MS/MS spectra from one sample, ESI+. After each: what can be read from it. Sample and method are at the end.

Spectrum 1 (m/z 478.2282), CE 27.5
229.1066	19	C11H17O5+
227.1273	29	C12H19O4+
179.0702	44	C10H11O3+
152.0702	15	C8H10NO2+
147.0441	71	C9H7O2+
137.0596	100	C8H9O2+
127.0390	15	C6H7O3+
119.0493	31	C8H7O+
97.0288	18	C5H5O2+
91.0548	16	C7H7+
85.0654	23	C5H9O+
85.0290	19	C4H5O2+
81.0342	16	C5H5O+
57.0708	29	C4H9+
Call: Ion formula probably C21H36NO11+.

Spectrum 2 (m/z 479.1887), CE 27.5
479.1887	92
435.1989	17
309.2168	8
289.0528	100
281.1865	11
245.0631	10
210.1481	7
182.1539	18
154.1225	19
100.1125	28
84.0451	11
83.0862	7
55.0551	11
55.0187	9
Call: Losses from the precursor: CO2 to 435.1989. By mass alone: 154.1225 C9H16NO+, 100.1125 C6H14N+.

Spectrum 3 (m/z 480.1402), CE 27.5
318.1082	95	C15H16N3O5+
300.0976	80	C15H14N3O4+
282.0870	56	C15H12N3O3+
272.1028	58	C14H14N3O3+
267.0636	48	C14H9N3O3+•
256.1079	40	C14H14N3O2+
254.0922	31	C14H12N3O2+
241.0841	28	C13H11N3O2+•
240.0773	28	C13H10N3O2+
239.0679	21
163.0389	100	C9H7O3+
145.0284	20	C9H5O2+
135.0440	26	C8H7O2+
81.0453	93	C4H5N2+
Call: Ion formula probably C24H22N3O8+.

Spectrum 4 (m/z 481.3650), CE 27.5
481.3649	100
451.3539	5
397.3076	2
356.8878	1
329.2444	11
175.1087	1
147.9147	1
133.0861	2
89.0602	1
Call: By mass alone: 133.0861 C6H13O3+, 89.0602 C4H9O2+.

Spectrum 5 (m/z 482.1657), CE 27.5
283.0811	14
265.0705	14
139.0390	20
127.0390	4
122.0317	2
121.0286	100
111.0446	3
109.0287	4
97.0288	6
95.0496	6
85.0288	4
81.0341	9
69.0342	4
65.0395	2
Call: Formula candidates: C22H28NO11+ (score 0.88, explains 88%). The first would be C22H24O11 as [M+NH4]+. If C22H28NO11+: assigned ions: 283.0811 C13H15O7+, 265.0705 C13H13O6+, 139.0390 C7H7O3+, 127.0390 C6H7O3+, 121.0286 C7H5O2+, 97.0288 C5H5O2+, 95.0496 C6H7O+, 81.0341 C5H5O+.

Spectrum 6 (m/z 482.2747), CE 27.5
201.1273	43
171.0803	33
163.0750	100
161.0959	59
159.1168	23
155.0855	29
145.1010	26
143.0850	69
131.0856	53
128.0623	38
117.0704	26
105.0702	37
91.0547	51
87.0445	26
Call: By mass alone: 161.0959 C11H13O+, 159.1168 C12H15+, 155.0855 C12H11+, 145.1010 C11H13+, 131.0856 C10H11+, 117.0704 C9H9+, 105.0702 C8H9+, 91.0547 C7H7+, 87.0445 C4H7O2+. Often a marker: 91.0547 (benzyl or tropylium); isomers are possible.

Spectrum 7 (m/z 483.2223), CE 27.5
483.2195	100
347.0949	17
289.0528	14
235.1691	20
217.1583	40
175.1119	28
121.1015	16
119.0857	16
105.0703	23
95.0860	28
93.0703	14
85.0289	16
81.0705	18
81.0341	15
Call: Formula candidates: C24H35O10+ (score 0.86, explains 90%). The first would be C24H34O10 as [M+H]+. If C24H35O10+: assigned ions: 235.1691 C15H23O2+, 217.1583 C15H21O+, 175.1119 C12H15O+, 121.1015 C9H13+, 119.0857 C9H11+, 105.0703 C8H9+, 95.0860 C7H11+, 93.0703 C7H9+, 85.0289 C4H5O2+, 81.0705 C6H9+, 81.0341 C5H5O+.

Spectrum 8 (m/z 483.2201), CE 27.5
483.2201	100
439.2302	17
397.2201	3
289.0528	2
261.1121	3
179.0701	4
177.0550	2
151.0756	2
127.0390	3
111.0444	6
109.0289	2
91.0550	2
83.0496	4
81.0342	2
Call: Formula candidates: C22H36NaO10+ (score 0.32, explains 87%). Losses from the precursor: CO2 to 439.2302, C3H2O3 to 397.2201. By mass alone: 151.0756 C9H11O2+, 127.0390 C6H7O3+, 111.0444 C6H7O2+, 109.0289 C6H5O2+, 83.0496 C5H7O+.
